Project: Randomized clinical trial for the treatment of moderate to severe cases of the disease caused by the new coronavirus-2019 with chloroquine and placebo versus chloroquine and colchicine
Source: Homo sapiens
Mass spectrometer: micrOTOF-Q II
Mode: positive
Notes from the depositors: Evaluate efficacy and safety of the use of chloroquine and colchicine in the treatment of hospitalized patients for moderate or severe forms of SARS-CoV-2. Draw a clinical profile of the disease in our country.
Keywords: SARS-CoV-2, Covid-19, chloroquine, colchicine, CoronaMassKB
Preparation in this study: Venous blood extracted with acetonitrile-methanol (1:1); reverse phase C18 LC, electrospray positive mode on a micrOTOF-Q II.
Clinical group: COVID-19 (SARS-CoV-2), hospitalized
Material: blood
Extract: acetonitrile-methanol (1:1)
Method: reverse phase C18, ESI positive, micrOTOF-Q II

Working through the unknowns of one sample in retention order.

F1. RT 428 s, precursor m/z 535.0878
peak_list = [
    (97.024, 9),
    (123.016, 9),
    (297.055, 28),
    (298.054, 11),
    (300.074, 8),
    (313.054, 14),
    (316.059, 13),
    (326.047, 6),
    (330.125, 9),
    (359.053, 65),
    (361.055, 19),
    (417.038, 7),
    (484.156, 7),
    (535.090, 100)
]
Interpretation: Losses from the precursor: C6H8O6 to 359.053.

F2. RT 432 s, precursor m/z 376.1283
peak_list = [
    (94.059, 7),
    (100.034, 8),
    (102.031, 4),
    (113.027, 8),
    (114.032, 3),
    (116.046, 18, "C3H6N3O2+"),
    (128.048, 43, "C9H6N+"),
    (129.050, 3),
    (144.043, 61, "C9H6NO+"),
    (145.045, 5),
    (174.055, 9, "C10H8NO2+"),
    (330.122, 26),
    (331.125, 5),
    (376.127, 100, "C18H22N3O4S+ (precursor)")
]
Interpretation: Tentatively Cc1onc(-c2ccccc2)c1C(=O)NCC1NC(C(=O)O)C(C)(C)S1 or a related isomer (C18H21N3O4S, [M+H]+).
Possible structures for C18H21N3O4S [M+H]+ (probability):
- Cc1onc(-c2ccccc2)c1C(=O)NCC1NC(C(=O)O)C(C)(C)S1 (43%)
- something else (57%)

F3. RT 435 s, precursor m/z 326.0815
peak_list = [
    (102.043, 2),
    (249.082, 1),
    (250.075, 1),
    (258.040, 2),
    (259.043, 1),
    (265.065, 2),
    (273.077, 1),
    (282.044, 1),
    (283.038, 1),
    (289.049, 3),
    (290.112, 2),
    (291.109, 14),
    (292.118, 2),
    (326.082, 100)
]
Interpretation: Ion formula probably C18H14ClFN3+.

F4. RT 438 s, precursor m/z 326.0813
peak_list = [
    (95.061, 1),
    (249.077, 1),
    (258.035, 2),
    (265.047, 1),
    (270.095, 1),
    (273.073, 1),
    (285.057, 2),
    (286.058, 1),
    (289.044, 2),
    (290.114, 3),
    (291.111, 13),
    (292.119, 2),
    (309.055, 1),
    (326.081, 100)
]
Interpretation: Best structure, with high confidence: Midazolam, Cc1ncc2n1-c1ccc(Cl)cc1C(c1ccccc1F)=NC2 (C18H13ClFN3, [M+H]+).

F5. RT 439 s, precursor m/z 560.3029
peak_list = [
    (105.063, 11),
    (267.212, 9, "C20H27+"),
    (283.203, 20, "C20H27O+"),
    (295.198, 27),
    (296.231, 10),
    (301.214, 23, "C20H29O2+"),
    (302.216, 10),
    (313.214, 68),
    (314.217, 9),
    (315.221, 9),
    (331.225, 100, "C21H31O3+"),
    (332.230, 15),
    (349.234, 30, "C21H33O4+"),
    (367.246, 29, "C21H35O5+")
]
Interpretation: Ion formula probably C27H46NO11+.

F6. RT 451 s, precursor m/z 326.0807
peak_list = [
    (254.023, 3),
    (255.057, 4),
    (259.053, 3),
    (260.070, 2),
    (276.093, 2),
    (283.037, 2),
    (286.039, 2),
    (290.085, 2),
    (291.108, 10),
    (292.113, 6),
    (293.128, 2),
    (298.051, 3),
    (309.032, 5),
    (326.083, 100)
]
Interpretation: Ion formula C18H14ClFN3+; adduct and structure open. A better scan would help confirm this.

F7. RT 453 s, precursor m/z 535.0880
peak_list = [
    (109.043, 16, "C7H6F+"),
    (123.015, 3),
    (278.089, 3),
    (313.049, 58),
    (314.052, 14),
    (315.048, 20),
    (316.048, 3),
    (341.045, 11),
    (343.038, 4),
    (359.055, 100),
    (360.058, 17),
    (361.053, 30),
    (362.057, 6),
    (535.088, 58, "C24H21ClFN2O9+ (precursor)")
]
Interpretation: Ion formula probably C24H21ClFN2O9+.

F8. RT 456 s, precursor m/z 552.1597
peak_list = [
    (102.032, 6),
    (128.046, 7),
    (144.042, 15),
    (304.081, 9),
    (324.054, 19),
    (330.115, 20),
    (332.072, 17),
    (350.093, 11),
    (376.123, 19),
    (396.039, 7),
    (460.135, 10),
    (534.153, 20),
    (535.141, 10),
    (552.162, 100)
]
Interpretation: Formula candidates: C27H26N3O10+ (score 0.31, explains 91%). Losses from the precursor: H2O to 534.153.

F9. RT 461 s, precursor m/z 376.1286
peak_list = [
    (95.066, 2),
    (100.034, 8),
    (102.031, 4),
    (113.025, 8),
    (116.047, 12),
    (128.048, 36, "C9H6N+"),
    (144.041, 37, "C4H6N3O3+"),
    (145.044, 3),
    (174.057, 6, "C7H12NO2S+"),
    (330.121, 26),
    (331.128, 5),
    (358.120, 3, "C18H20N3O3S+ (loss of H2O)"),
    (359.104, 2, "C18H19N2O4S+ (loss of NH3)"),
    (376.128, 100, "C18H22N3O4S+ (precursor)")
]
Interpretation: Tentatively Cc1onc(-c2ccccc2)c1C(=O)NCC1NC(C(=O)O)C(C)(C)S1 or a related isomer (C18H21N3O4S, [M+H]+).
Possible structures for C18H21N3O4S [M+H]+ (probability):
- Cc1onc(-c2ccccc2)c1C(=O)NCC1NC(C(=O)O)C(C)(C)S1 (42%)
- something else (58%)

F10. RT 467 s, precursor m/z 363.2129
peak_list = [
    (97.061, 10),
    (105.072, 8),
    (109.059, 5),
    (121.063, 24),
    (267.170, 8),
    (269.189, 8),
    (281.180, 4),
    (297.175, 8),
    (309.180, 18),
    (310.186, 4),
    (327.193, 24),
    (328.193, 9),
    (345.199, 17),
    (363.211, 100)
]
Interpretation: Losses from the precursor: 2 H2O to 327.193, 3 H2O to 309.180.

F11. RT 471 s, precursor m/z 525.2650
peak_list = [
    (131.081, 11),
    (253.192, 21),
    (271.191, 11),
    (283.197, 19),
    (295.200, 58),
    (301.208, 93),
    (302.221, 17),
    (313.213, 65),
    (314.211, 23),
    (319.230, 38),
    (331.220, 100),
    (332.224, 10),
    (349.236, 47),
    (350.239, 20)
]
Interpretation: Losses from the precursor: C6H8O6 to 349.236.

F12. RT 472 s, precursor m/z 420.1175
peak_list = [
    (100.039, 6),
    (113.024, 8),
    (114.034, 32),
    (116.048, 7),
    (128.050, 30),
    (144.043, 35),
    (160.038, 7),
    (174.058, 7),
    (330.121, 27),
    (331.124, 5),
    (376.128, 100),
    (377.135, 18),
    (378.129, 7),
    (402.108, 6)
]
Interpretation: Losses from the precursor: CO2 to 376.128. By mass alone: 128.050 C9H6N+, 113.024 C5H5O3+, 100.039 C4H6NO2+.

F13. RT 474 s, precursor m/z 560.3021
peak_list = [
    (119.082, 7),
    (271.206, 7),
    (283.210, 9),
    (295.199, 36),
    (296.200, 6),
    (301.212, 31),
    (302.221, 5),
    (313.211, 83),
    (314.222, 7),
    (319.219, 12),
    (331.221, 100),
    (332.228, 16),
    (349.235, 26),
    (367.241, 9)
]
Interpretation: Ion formula probably C27H46NO11+. A better scan would help confirm this.

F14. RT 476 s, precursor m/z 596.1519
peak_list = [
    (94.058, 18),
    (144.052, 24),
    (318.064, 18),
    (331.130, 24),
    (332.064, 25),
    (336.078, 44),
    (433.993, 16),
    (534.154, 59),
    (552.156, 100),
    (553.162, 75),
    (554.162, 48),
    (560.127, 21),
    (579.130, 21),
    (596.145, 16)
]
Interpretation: Losses from the precursor: NH3 to 579.130, 2 H2O to 560.127.

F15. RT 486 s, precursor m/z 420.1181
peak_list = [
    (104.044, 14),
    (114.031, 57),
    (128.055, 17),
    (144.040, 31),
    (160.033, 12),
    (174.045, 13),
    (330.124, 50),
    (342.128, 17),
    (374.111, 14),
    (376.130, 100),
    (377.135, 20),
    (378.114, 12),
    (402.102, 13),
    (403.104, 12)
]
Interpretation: Losses from the precursor: CO2 to 376.130, CH2O2 to 374.111.

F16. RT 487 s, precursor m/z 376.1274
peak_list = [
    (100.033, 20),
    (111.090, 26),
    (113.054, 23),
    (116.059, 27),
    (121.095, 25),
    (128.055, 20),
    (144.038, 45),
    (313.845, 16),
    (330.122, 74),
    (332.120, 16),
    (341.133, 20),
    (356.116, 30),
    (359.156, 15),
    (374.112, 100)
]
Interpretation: Losses from the precursor: CH2O2 to 330.122. By mass alone: 121.095 C4H13N2O2+.

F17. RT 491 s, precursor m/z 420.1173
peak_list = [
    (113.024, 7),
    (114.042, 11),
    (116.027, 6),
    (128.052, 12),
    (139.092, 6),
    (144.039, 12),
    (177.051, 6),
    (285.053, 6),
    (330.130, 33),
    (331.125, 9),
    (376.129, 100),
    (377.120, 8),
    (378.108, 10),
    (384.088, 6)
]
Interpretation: Losses from the precursor: C2H2O to 378.108, CO2 to 376.129. By mass alone: 113.024 C5H5O3+.

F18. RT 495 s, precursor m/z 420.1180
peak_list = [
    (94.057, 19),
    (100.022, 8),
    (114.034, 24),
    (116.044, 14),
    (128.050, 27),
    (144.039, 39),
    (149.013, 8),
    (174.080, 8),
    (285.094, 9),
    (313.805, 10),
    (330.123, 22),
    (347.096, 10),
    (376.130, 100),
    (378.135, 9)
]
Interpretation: Formula candidates: C17H21F3N3O4S+ (score 0.81, explains 85%). If right, neutral C17H20F3N3O4S, [M+H]+. Under C17H21F3N3O4S+: fragment formulas: 376.130 C16H21F3N3O2S+, 100.022 C4H6NS+. Losses from the precursor: CO2 to 376.130.

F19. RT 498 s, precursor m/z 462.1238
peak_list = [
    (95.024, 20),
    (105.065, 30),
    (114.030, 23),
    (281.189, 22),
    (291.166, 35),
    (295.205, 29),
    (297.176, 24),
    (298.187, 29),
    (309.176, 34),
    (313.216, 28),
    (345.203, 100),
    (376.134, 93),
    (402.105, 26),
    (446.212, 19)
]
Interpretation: Losses from the precursor: C2H4O2 to 402.105.

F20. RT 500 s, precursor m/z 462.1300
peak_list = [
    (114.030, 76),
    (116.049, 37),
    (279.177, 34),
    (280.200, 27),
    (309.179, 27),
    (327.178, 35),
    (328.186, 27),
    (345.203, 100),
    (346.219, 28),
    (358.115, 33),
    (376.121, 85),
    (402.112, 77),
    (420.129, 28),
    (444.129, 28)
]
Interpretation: Losses from the precursor: C2H4O2 to 402.112. By mass alone: 116.049 C8H6N+.

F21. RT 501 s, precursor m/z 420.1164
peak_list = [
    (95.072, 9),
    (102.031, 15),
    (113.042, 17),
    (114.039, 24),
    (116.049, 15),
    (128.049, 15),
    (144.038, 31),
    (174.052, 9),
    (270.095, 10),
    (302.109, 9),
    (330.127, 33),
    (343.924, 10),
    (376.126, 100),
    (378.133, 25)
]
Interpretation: Formula candidates: C18H22F3NO5P+ (score 0.67, explains 82%). If right, neutral C18H21F3NO5P, [M+H]+. Under C18H22F3NO5P+: peaks explained: 376.126 C17H22F3NO3P+, 113.042 C3H7F2O2+. Losses from the precursor: CO2 to 376.126.

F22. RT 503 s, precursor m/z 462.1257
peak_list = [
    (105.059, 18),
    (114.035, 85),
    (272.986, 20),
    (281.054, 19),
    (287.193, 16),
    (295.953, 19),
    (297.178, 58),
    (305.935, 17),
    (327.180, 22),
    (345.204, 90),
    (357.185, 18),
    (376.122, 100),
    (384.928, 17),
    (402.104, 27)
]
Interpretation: Losses from the precursor: C2H4O2 to 402.104.

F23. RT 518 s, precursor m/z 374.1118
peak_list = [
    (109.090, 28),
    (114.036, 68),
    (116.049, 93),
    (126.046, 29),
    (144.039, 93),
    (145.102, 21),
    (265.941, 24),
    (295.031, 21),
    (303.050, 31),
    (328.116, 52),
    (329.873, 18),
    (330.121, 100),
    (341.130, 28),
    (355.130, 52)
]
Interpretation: Losses from the precursor: CO2 to 330.121. By mass alone: 116.049 C8H6N+.

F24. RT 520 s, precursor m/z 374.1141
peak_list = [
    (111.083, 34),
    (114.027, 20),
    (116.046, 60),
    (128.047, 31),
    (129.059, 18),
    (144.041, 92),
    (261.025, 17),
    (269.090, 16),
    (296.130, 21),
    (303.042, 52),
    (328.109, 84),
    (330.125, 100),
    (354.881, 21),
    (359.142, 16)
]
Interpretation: Losses from the precursor: CO2 to 330.125, CH2O2 to 328.109.

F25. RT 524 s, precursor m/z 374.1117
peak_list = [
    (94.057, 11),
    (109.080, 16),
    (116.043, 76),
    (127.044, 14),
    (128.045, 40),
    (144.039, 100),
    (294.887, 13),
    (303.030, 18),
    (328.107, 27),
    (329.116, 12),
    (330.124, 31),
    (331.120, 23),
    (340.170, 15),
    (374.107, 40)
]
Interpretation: Formula candidates: C16H19F3N3O2S+ (score 0.27, explains 75%). Losses from the precursor: CO2 to 330.124, CH2O2 to 328.107.

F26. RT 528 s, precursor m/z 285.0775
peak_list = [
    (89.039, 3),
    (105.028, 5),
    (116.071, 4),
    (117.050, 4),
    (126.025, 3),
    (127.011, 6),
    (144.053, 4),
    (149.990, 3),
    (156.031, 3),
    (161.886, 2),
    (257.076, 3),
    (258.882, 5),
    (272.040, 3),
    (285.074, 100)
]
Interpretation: By mass alone: 116.071 C5H10NO2+, 89.039 C7H5+.

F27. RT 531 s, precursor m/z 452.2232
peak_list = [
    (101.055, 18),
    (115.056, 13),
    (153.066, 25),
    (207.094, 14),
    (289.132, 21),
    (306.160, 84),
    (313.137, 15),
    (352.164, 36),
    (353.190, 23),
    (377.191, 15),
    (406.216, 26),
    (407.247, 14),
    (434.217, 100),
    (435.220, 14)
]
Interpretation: Losses from the precursor: CH2O2 to 406.216, C2H5NO2 to 377.191.

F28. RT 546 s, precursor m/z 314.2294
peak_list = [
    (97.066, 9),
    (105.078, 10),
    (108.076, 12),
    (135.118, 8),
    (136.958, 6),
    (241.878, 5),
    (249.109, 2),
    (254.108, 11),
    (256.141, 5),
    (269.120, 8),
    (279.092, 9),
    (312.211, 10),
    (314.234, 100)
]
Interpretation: By mass alone: 135.118 C10H15+, 97.066 C6H9O+.

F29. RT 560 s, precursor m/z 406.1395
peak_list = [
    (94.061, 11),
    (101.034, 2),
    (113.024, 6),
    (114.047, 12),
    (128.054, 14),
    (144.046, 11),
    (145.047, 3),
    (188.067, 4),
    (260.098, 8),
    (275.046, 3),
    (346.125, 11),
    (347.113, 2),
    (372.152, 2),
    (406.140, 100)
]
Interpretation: Losses from the precursor: H2S to 372.152. By mass alone: 113.024 C5H5O3+.
